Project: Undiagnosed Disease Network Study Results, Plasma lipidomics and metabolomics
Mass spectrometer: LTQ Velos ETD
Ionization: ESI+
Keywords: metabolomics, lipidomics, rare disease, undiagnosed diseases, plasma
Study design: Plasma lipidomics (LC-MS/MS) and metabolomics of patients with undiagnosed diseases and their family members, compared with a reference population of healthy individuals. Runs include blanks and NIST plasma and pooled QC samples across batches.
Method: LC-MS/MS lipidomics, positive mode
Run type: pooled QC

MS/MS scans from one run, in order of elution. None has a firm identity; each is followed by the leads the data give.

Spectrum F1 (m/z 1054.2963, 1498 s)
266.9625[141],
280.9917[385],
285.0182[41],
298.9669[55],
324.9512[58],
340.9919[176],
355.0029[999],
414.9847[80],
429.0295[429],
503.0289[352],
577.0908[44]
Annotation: Likely siloxane background ion. A better scan would help confirm this.

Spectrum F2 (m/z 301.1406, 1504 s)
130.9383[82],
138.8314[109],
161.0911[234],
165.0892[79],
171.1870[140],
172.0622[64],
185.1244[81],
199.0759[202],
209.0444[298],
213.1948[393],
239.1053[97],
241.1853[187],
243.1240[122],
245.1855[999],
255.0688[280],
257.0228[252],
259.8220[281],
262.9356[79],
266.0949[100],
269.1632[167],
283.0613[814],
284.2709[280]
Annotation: Composition C16H22NaO4+; not identified further. This ion alone may not settle the call. Much of the strong signal is not assigned to this ion.

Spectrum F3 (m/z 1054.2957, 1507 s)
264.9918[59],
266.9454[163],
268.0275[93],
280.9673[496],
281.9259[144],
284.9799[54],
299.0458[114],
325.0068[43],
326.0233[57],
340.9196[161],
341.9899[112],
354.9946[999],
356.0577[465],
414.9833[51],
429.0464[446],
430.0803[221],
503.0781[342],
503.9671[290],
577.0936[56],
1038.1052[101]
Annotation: Likely siloxane background ion. A better scan would help confirm this.

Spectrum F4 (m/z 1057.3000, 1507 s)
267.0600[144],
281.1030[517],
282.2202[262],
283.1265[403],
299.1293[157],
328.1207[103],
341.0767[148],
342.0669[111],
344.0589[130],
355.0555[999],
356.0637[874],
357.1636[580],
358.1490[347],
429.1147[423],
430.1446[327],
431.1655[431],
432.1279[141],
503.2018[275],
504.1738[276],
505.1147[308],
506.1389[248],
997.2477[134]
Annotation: Likely siloxane background ion. A better scan would help confirm this.

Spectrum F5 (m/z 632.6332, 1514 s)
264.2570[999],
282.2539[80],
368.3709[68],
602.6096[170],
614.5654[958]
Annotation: Tentative composition C42H82NO2+. A better scan would help confirm this. Much of the strong signal is not assigned to this ion.

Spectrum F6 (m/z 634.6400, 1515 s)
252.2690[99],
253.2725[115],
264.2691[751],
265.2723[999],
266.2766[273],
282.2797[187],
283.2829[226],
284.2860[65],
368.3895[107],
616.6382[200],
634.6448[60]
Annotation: Tentative composition C42H82NO2+. The selected precursor is its M+2 isotope peak.

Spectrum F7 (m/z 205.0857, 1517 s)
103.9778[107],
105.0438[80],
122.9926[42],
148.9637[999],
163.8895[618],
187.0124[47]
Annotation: Tentative composition C12H13O3+. A better scan would help confirm this. Much of the strong signal is not assigned to this ion.

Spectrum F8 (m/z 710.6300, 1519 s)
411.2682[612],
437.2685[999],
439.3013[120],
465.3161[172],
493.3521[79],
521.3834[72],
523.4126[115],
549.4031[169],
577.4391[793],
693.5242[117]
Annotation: Composition C43H84NO6+; not identified further. A better scan would help confirm this. Much of the strong signal is not assigned to this ion.
